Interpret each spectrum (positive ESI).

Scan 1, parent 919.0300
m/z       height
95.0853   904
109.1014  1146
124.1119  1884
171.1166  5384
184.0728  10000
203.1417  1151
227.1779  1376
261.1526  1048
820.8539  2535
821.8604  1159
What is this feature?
Small ions: 171.1166 C13H15+, 124.1119 C8H14N+, 109.1014 C8H13+, 95.0853 C7H11+. Elutes at 74.7 min.

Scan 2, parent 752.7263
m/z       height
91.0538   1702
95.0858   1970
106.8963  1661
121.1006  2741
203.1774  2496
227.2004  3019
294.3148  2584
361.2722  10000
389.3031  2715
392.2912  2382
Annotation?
Tentative composition C51H94NO2+. Elutes at 75.1 min.

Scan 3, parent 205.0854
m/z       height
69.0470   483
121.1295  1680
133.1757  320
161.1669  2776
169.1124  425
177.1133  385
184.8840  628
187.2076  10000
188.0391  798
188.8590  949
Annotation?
The ion is C12H13O3+. A better scan would help confirm this. Much of the strong signal is not assigned to this ion. Elutes at 74.3 min.

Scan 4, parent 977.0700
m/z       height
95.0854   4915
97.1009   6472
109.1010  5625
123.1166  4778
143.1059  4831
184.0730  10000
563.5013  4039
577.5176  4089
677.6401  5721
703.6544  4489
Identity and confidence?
Small ions: 123.1166 C9H15+, 109.1010 C8H13+, 97.1009 C7H13+, 95.0854 C7H11+. Elutes at 73.9 min.

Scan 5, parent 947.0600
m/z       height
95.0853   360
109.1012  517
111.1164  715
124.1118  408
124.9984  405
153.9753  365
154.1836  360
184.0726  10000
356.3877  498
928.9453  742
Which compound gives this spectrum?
Small ions: 111.1164 C8H15+, 109.1012 C8H13+. Elutes at 74.8 min.

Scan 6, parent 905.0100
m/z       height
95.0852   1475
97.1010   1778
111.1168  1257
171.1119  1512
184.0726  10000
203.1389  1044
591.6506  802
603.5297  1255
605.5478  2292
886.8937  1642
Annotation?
Small ions: 111.1168 C8H15+, 97.1010 C7H13+, 95.0852 C7H11+. Elutes at 74.3 min.

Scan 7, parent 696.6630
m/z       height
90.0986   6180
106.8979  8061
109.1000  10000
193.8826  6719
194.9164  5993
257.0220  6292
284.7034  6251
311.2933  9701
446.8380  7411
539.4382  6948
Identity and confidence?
Tentative composition C47H86NO2+. Elutes at 73.6 min.

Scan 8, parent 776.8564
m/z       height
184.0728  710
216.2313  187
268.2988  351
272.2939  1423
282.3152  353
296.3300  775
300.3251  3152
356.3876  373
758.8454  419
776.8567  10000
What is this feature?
Mass differences fit H2O to 758.8454. Elutes at 73.4 min.

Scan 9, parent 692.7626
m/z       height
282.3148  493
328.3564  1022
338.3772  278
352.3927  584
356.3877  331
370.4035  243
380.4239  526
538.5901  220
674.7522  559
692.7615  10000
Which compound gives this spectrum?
Likely inorganic or metal-containing ion. A better scan would help confirm this. (p = 0.78). Elutes at 74.9 min.

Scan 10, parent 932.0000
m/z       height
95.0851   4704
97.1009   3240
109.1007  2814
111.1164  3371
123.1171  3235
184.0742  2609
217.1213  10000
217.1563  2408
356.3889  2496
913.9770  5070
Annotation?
Small ions: 123.1171 C9H15+, 111.1164 C8H15+, 109.1007 C8H13+, 97.1009 C7H13+, 95.0851 C7H11+. Elutes at 73.5 min.

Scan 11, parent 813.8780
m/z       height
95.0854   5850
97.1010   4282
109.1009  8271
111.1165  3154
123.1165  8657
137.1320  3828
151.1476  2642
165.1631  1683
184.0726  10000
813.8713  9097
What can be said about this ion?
Small ions: 165.1631 C12H21+, 151.1476 C11H19+, 137.1320 C10H17+, 123.1165 C9H15+, 111.1165 C8H15+, 109.1009 C8H13+, 97.1010 C7H13+, 95.0854 C7H11+. Elutes at 73.6 min.

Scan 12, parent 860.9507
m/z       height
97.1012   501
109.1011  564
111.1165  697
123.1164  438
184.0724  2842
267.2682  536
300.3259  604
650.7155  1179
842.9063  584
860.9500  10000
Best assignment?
Small ions: 123.1164 C9H15+, 111.1165 C8H15+, 109.1011 C8H13+, 97.1012 C7H13+. Elutes at 73.6 min.

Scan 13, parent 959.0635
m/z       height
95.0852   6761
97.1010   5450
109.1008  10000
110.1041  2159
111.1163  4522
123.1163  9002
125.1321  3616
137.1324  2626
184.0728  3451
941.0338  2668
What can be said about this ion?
Small ions: 137.1324 C10H17+, 125.1321 C9H17+, 123.1163 C9H15+, 111.1163 C8H15+, 109.1008 C8H13+, 97.1010 C7H13+, 95.0852 C7H11+. Elutes at 75.0 min.

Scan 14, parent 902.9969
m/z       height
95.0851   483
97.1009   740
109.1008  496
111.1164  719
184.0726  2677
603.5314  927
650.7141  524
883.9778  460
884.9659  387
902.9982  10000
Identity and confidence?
Small ions: 111.1164 C8H15+, 109.1008 C8H13+, 97.1009 C7H13+, 95.0851 C7H11+. Elutes at 74.2 min.

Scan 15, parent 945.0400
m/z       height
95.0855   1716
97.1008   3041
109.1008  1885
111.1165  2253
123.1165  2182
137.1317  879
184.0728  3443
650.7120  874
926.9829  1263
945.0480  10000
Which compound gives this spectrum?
Small ions: 123.1165 C9H15+, 111.1165 C8H15+, 109.1008 C8H13+, 97.1008 C7H13+, 95.0855 C7H11+. Elutes at 74.8 min.

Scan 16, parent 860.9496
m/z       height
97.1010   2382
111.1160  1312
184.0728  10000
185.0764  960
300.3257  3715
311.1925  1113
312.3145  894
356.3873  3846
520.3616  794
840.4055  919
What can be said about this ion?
Small ions: 111.1160 C8H15+, 97.1010 C7H13+. Elutes at 74.7 min.

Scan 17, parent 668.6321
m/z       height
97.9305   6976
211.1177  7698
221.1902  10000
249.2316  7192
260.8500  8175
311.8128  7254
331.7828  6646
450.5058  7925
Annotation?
Tentative composition C45H82NO2+. Elutes at 73.3 min.

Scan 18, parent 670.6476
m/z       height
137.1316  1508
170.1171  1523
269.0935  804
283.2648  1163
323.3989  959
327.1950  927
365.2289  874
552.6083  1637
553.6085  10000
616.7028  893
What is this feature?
Tentative composition C45H84NO2+. A better scan would help confirm this. Elutes at 73.9 min.

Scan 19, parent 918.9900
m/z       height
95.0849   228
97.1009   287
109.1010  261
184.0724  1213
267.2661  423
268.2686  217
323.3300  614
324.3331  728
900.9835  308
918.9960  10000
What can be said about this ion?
Mass differences fit H2O to 900.9835. Small ions: 109.1010 C8H13+, 97.1009 C7H13+. Elutes at 73.6 min.

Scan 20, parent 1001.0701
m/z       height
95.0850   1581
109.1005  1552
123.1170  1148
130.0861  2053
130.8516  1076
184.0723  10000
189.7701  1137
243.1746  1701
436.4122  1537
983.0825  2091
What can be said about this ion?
Small ions: 123.1170 C9H15+, 109.1005 C8H13+, 95.0850 C7H11+. Elutes at 74.4 min.

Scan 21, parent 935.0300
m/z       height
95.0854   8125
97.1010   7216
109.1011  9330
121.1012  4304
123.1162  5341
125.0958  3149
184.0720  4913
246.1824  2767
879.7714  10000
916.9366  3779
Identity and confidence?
Small ions: 123.1162 C9H15+, 121.1012 C9H13+, 109.1011 C8H13+, 97.1010 C7H13+, 95.0854 C7H11+. Elutes at 73.4 min.

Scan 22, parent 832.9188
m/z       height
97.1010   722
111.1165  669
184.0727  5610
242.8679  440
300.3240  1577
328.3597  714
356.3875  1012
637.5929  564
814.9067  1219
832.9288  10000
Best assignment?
Mass differences fit H2O to 814.9067. Small ions: 111.1165 C8H15+, 97.1010 C7H13+. Elutes at 74.4 min.

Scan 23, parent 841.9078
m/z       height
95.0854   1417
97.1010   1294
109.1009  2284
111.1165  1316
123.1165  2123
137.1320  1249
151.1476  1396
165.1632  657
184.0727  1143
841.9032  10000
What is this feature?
Small ions: 165.1632 C12H21+, 151.1476 C11H19+, 137.1320 C10H17+, 123.1165 C9H15+, 111.1165 C8H15+, 109.1009 C8H13+, 97.1010 C7H13+, 95.0854 C7H11+. Elutes at 74.0 min.

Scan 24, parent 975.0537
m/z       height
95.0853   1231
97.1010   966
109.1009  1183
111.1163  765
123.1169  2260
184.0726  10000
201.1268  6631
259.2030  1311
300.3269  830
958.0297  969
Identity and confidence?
Small ions: 123.1169 C9H15+, 111.1163 C8H15+, 109.1009 C8H13+, 97.1010 C7H13+, 95.0853 C7H11+. Elutes at 74.8 min.

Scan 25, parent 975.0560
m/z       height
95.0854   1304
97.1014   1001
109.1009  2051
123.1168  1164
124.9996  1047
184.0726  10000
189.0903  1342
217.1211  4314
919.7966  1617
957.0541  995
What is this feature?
Small ions: 123.1168 C9H15+, 109.1009 C8H13+, 97.1014 C7H13+, 95.0854 C7H11+. Elutes at 73.8 min.

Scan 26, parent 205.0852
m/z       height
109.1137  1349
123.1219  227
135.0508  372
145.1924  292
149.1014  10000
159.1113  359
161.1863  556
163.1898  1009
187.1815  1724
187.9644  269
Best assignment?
The ion is C12H13O3+. A better scan would help confirm this. Much of the strong signal is not assigned to this ion. Elutes at 73.2 min.

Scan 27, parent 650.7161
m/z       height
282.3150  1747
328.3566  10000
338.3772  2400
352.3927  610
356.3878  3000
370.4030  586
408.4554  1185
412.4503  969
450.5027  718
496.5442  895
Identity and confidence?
Tentative composition C44H92NO+. (p = 0.68). Elutes at 74.2 min.
Peak formulas, by exact mass: 496.5442: C33H70NO+; 450.5027: C31H64N+; 412.4503: C27H58NO+; 408.4554: C28H58N+; 370.4030: C24H52NO+; 356.3878: C23H50NO+; 352.3927: C24H50N+; 338.3772: C23H48N+; 328.3566: C21H46NO+; 282.3150: C19H40N+

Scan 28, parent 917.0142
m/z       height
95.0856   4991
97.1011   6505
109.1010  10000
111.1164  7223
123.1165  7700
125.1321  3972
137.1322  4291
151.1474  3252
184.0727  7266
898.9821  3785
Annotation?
Small ions: 151.1474 C11H19+, 137.1322 C10H17+, 125.1321 C9H17+, 123.1165 C9H15+, 111.1164 C8H15+, 109.1010 C8H13+, 97.1011 C7H13+, 95.0856 C7H11+. Elutes at 74.5 min.

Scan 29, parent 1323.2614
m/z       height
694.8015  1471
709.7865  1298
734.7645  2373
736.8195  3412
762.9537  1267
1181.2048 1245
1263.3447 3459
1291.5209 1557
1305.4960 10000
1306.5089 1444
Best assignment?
Tentative composition C90H164NO4+. This ion alone may not settle the call. Elutes at 73.9 min.

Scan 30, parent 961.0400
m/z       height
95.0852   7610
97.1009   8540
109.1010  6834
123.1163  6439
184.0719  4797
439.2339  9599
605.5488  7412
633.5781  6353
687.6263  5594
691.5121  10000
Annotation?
Small ions: 123.1163 C9H15+, 109.1010 C8H13+, 97.1009 C7H13+, 95.0852 C7H11+. Elutes at 74.0 min.

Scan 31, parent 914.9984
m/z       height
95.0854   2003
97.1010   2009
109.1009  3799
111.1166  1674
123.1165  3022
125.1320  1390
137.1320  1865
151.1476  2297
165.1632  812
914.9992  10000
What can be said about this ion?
Small ions: 165.1632 C12H21+, 151.1476 C11H19+, 137.1320 C10H17+, 125.1320 C9H17+, 123.1165 C9H15+, 111.1166 C8H15+, 109.1009 C8H13+, 97.1010 C7H13+, 95.0854 C7H11+. Elutes at 74.3 min.

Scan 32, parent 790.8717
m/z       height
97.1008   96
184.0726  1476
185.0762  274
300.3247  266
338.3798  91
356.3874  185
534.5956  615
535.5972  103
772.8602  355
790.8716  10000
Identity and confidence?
Mass differences fit H2O to 772.8602. Small ions: 97.1008 C7H13+. Elutes at 73.4 min.

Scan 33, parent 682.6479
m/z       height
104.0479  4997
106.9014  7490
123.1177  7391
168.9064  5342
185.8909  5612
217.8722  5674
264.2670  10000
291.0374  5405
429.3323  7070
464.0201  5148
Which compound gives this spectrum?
Tentative composition C46H84NO2+. Elutes at 73.3 min.

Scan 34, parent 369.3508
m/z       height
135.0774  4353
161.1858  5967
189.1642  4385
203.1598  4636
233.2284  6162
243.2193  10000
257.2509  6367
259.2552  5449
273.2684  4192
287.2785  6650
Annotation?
Tentative composition C27H45+. A better scan would help confirm this. Much of the strong signal is not assigned to this ion. Elutes at 74.1 min.

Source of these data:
Organism: Homo sapiens
MS platform: LTQ Orbitrap Velos
Preparation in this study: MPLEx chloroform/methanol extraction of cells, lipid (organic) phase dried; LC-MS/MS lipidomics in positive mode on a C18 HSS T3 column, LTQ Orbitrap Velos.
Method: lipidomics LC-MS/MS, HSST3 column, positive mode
Material: primary lung fibroblasts
Time: 48 h
Treatment: mock infection (control)
Study: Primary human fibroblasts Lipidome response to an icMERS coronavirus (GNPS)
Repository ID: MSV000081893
